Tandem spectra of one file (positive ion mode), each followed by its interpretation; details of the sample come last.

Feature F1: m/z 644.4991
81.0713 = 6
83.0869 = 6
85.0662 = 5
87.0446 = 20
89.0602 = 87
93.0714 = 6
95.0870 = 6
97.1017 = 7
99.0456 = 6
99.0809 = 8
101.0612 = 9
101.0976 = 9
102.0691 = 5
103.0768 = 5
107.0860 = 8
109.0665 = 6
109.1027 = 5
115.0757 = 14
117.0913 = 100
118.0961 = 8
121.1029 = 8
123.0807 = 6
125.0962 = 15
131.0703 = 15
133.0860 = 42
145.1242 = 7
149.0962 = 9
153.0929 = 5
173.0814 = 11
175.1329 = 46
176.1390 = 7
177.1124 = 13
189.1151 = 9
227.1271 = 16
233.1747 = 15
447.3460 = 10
Low-mass fragments fit 125.0962 C8H13O+, 123.0807 C8H11O+, 117.0913 C6H13O2+, 115.0757 C6H11O2+, 107.0860 C8H11+, 99.0809 C6H11O+, 97.1017 C7H13+, 89.0602 C4H9O2+, 87.0446 C4H7O2+. Eluted at 271 s.

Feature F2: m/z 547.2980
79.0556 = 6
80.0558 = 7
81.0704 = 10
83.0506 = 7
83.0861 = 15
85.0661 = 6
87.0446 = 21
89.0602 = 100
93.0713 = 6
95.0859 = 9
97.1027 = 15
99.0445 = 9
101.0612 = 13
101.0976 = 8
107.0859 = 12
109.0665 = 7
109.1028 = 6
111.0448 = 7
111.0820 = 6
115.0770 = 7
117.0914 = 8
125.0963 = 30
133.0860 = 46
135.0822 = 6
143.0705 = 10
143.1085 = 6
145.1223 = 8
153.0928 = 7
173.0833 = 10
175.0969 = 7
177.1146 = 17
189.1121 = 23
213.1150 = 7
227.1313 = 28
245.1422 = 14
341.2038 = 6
Low-mass fragments fit 143.0705 C7H11O3+, 125.0963 C8H13O+, 117.0914 C6H13O2+, 111.0448 C6H7O2+, 107.0859 C8H11+, 99.0445 C5H7O2+, 95.0859 C7H11+, 89.0602 C4H9O2+, 87.0446 C4H7O2+, 83.0861 C6H11+, 81.0704 C6H9+. Eluted at 271 s.

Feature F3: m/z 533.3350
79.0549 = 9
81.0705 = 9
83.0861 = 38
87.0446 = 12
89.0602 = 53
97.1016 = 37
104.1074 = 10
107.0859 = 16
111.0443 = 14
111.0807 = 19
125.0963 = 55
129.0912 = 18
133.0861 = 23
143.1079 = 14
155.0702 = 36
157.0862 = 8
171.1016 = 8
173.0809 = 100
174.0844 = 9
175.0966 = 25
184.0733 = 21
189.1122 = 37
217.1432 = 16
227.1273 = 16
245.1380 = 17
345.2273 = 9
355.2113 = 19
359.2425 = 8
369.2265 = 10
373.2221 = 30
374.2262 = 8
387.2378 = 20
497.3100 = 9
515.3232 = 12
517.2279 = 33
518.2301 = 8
Candidate ion formulas, none certain: C26H50N2O7P+, score 0.75. Top candidate: [M+H]+ of C26H49N2O7P. Under C26H50N2O7P+: main product ions: 515.3232 C26H48N2O6P+, 227.1273 C12H19O4+, 217.1432 C11H21O4+, 189.1122 C9H17O4+, 184.0733 C5H15NO4P+, 175.0966 C8H15O4+, 173.0809 C8H13O4+, 171.1016 C9H15O3+, 157.0862 C8H13O3+, 155.0702 C8H11O3+, 143.1079 C8H15O2+, 129.0912 C7H13O2+, 125.0963 C8H13O+, 111.0807 C7H11O+, 111.0443 C6H7O2+, 107.0859 C8H11+, 104.1074 C5H14NO+, 97.1016 C7H13+, 87.0446 C4H7O2+, 83.0861 C6H11+, 81.0705 C6H9+, 79.0549 C6H7+. Eluted at 272 s.

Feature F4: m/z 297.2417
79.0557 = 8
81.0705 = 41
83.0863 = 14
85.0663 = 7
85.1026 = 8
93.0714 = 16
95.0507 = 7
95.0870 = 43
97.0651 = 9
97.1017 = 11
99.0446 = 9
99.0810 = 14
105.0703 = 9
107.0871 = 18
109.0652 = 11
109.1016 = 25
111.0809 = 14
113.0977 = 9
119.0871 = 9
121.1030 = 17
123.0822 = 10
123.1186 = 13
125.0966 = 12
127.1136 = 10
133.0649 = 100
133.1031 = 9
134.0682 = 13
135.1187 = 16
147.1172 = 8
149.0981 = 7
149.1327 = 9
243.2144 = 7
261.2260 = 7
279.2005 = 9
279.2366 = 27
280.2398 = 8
The ion is C18H33O3+. This scan alone may not settle the call. Confidence 0.98. Eluted at 274 s.
Peak formulas, by exact mass: 149.1327: C11H17+ loss of C7H16O3 | 147.1172: C11H15+ loss of C7H18O3 | 133.0649: C9H9O+ loss of C9H24O2 | 125.0966: C8H13O+ loss of C10H20O2 | 111.0809: C7H11O+ loss of C11H22O2 | 109.1016: C8H13+ loss of C10H20O3 | 109.0652: C7H9O+ loss of C11H24O2 | 105.0703: C8H9+ loss of C10H24O3 | 99.0810: C6H11O+ loss of C12H22O2 | 99.0446: C5H7O2+ loss of C13H26O | 97.1017: C7H13+ | 97.0651: C6H9O+ | 83.0863: C6H11+ | 81.0705: C6H9+

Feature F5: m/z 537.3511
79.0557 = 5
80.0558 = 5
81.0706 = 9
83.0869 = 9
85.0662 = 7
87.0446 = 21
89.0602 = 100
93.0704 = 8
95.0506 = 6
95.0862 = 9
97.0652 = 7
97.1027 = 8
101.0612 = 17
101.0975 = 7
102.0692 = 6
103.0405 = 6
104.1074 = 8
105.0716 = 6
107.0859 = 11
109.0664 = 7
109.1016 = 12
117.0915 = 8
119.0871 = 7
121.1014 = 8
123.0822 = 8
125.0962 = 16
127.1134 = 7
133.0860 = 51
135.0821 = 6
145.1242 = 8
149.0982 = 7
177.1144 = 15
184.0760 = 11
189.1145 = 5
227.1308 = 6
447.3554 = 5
Low-mass fragments fit 125.0962 C8H13O+, 121.1014 C9H13+, 117.0915 C6H13O2+, 109.1016 C8H13+, 107.0859 C8H11+, 104.1074 C5H14NO+, 97.0652 C6H9O+, 95.0862 C7H11+, 93.0704 C7H9+, 89.0602 C4H9O2+, 87.0446 C4H7O2+, 81.0706 C6H9+. Eluted at 278 s.

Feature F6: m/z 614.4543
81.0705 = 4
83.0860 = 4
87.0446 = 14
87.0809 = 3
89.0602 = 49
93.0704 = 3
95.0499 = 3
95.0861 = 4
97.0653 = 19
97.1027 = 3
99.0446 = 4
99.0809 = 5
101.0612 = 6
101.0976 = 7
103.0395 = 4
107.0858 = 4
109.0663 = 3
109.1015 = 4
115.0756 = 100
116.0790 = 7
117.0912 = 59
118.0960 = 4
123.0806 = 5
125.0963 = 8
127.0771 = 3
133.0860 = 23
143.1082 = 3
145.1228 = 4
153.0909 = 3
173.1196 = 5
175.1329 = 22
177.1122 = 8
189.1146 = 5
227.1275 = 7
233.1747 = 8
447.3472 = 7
Low-mass fragments fit 125.0963 C8H13O+, 123.0806 C8H11O+, 117.0912 C6H13O2+, 115.0756 C6H11O2+, 97.0653 C6H9O+, 89.0602 C4H9O2+, 87.0446 C4H7O2+. Eluted at 281 s.

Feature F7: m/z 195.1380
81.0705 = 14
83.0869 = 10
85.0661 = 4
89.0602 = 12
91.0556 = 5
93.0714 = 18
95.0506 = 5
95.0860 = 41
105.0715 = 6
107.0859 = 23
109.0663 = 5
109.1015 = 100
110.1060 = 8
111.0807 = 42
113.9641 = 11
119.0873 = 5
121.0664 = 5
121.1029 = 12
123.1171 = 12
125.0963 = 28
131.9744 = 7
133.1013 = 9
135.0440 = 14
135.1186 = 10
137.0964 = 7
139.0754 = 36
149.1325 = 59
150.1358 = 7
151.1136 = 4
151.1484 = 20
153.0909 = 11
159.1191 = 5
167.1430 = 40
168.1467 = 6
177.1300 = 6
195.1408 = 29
Ion C12H19O2+, likely [M+H]+ of C12H18O2; structure open. Confidence 0.88. Eluted at 281 s.
Peak formulas, by exact mass: 167.1430: C11H19O+ loss of CO | 153.0909: C9H13O2+ loss of C3H6 | 151.1484: C11H19+ loss of CO2 | 149.1325: C11H17+ loss of CH2O2 | 139.0754: C8H11O2+ loss of C4H8 | 137.0964: C9H13O+ loss of C3H6O | 125.0963: C8H13O+ loss of C4H6O | 123.1171: C9H15+ loss of C3H4O2 | 111.0807: C7H11O+ loss of C5H8O | 109.1015: C8H13+ loss of C4H6O2 | 107.0859: C8H11+ loss of C4H8O2 | 95.0860: C7H11+ loss of C5H8O2 | 81.0705: C6H9+ loss of C6H10O2

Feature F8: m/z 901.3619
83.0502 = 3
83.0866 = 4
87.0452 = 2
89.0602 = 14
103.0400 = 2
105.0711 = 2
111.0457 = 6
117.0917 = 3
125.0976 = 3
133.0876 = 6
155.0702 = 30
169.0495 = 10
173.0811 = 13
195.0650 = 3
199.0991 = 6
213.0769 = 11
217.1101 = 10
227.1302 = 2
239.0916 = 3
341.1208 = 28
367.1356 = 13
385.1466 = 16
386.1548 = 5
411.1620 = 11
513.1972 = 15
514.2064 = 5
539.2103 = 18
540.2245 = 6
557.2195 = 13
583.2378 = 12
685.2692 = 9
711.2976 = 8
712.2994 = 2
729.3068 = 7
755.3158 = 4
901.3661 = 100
Low-mass fragments fit 117.0917 C6H13O2+, 89.0602 C4H9O2+. Eluted at 282 s.

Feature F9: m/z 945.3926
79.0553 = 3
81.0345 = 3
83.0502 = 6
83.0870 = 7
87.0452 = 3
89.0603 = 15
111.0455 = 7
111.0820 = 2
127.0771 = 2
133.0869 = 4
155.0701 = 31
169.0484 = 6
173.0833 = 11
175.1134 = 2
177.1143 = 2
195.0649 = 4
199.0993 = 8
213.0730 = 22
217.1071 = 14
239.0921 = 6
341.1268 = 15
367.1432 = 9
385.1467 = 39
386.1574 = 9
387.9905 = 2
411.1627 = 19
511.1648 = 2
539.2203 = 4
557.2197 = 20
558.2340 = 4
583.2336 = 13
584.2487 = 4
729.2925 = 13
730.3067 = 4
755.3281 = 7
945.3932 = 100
Low-mass fragments fit 89.0603 C4H9O2+. Eluted at 282 s.

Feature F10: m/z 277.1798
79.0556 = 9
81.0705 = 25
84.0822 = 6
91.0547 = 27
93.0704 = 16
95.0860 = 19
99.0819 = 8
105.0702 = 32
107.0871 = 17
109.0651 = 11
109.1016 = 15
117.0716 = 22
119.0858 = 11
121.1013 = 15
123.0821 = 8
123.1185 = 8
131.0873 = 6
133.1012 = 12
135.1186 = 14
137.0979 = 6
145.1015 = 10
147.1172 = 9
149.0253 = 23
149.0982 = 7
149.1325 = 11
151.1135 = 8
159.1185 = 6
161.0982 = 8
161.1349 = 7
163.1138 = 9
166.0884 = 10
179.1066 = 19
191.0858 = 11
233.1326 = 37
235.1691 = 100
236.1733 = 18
Neutral losses: C2H2O to 235.1691. Low-mass fragments fit 149.1325 C11H17+, 147.1172 C11H15+, 145.1015 C11H13+, 121.1013 C9H13+, 119.0858 C9H11+, 109.1016 C8H13+, 109.0651 C7H9O+, 105.0702 C8H9+, 95.0860 C7H11+, 93.0704 C7H9+, 91.0547 C7H7+, 81.0705 C6H9+. Eluted at 283 s.

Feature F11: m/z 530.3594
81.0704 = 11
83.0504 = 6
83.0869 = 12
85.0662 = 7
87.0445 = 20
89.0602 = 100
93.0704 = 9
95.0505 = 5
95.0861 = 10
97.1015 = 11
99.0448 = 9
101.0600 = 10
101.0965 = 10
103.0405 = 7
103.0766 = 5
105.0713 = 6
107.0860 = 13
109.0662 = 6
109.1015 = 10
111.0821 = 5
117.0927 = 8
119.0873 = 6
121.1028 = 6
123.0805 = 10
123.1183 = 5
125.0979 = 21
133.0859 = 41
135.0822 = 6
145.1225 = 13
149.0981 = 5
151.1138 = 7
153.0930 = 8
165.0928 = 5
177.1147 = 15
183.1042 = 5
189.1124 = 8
Low-mass fragments fit 145.1225 C8H17O2+, 109.1015 C8H13+, 107.0860 C8H11+, 101.0965 C6H13O+, 101.0600 C5H9O2+, 99.0448 C5H7O2+, 97.1015 C7H13+, 95.0861 C7H11+, 93.0704 C7H9+, 89.0602 C4H9O2+, 87.0445 C4H7O2+, 81.0704 C6H9+. Candidate ion formulas, none certain: C28H53NO6P+, score 0.33. Eluted at 283 s.

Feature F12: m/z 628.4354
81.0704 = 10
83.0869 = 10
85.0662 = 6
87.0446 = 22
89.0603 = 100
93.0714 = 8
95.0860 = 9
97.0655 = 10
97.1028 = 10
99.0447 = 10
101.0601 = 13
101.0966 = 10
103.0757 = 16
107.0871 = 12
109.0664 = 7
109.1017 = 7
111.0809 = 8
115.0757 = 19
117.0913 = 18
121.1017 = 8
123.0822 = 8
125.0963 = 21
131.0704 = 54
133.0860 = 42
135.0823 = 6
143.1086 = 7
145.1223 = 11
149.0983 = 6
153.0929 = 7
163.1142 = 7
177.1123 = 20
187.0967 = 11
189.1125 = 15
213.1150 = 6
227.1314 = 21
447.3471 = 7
Low-mass fragments fit 131.0704 C6H11O3+, 125.0963 C8H13O+, 121.1017 C9H13+, 117.0913 C6H13O2+, 115.0757 C6H11O2+, 111.0809 C7H11O+, 109.1017 C8H13+, 103.0757 C5H11O2+, 101.0966 C6H13O+, 101.0601 C5H9O2+, 99.0447 C5H7O2+, 97.0655 C6H9O+, 95.0860 C7H11+, 89.0603 C4H9O2+, 87.0446 C4H7O2+, 81.0704 C6H9+. Eluted at 283 s.

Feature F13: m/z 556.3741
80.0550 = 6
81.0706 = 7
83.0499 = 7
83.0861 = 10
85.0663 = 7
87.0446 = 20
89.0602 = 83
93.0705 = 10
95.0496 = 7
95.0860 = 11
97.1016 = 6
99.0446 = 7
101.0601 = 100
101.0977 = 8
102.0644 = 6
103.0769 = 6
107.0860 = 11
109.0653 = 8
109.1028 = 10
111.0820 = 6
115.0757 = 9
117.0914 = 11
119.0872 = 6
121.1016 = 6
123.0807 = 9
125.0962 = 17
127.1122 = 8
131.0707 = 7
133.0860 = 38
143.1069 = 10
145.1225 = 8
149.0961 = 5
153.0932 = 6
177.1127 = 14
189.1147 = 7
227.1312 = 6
Low-mass fragments fit 145.1225 C8H17O2+, 143.1069 C8H15O2+, 131.0707 C6H11O3+, 127.1122 C8H15O+, 125.0962 C8H13O+, 123.0807 C8H11O+, 121.1016 C9H13+, 117.0914 C6H13O2+, 115.0757 C6H11O2+, 109.0653 C7H9O+, 107.0860 C8H11+, 101.0601 C5H9O2+, 99.0446 C5H7O2+, 97.1016 C7H13+, 95.0860 C7H11+, 95.0496 C6H7O+, 93.0705 C7H9+, 89.0602 C4H9O2+, 87.0446 C4H7O2+, 83.0861 C6H11+, 83.0499 C5H7O+, 81.0706 C6H9+. Eluted at 284 s.

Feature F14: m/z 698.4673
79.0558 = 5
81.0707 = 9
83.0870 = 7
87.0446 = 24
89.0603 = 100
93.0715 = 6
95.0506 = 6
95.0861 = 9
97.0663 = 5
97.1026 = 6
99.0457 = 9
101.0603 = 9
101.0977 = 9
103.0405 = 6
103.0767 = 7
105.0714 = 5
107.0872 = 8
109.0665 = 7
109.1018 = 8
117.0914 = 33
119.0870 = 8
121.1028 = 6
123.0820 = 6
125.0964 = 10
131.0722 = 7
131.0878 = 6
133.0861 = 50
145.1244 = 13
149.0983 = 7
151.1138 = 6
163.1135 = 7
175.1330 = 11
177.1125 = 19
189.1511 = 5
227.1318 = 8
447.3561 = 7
Low-mass fragments fit 125.0964 C8H13O+, 117.0914 C6H13O2+, 109.1018 C8H13+, 101.0603 C5H9O2+, 95.0861 C7H11+, 89.0603 C4H9O2+, 87.0446 C4H7O2+, 81.0707 C6H9+. Eluted at 287 s.

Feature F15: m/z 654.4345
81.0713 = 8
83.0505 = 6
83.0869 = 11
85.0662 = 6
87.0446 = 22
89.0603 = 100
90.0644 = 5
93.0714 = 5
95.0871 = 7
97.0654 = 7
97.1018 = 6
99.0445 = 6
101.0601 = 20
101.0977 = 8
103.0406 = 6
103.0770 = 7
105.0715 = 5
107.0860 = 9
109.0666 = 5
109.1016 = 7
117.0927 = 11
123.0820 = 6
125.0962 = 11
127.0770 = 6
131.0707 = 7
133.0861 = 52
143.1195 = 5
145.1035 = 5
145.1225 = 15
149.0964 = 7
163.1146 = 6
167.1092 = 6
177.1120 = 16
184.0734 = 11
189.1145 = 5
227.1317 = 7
Low-mass fragments fit 149.0964 C10H13O+, 145.1225 C8H17O2+, 131.0707 C6H11O3+, 109.1016 C8H13+, 107.0860 C8H11+, 101.0601 C5H9O2+, 99.0445 C5H7O2+, 97.1018 C7H13+, 97.0654 C6H9O+, 89.0603 C4H9O2+, 87.0446 C4H7O2+. Candidate ion formulas, none certain: C32H65NO10P+, score 0.30. Eluted at 288 s.

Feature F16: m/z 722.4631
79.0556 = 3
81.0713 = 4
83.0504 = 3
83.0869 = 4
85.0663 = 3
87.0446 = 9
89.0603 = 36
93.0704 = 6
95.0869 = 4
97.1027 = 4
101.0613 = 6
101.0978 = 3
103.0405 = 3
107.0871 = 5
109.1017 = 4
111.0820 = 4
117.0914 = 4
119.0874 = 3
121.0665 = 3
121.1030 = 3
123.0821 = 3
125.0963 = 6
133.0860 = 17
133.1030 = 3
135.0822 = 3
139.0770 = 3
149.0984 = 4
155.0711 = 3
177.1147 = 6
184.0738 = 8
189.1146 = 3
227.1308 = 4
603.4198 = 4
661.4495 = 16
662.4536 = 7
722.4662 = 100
Low-mass fragments fit 155.0711 C8H11O3+, 125.0963 C8H13O+, 117.0914 C6H13O2+, 109.1017 C8H13+, 93.0704 C7H9+, 89.0603 C4H9O2+, 87.0446 C4H7O2+. Eluted at 289 s.

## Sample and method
Source given for the study: environmental samples
Mass spectrometer: Q Exactive
Study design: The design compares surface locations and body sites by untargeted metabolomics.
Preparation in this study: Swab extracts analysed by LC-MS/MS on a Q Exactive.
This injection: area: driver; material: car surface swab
Dataset: MS Human habitat Group 3
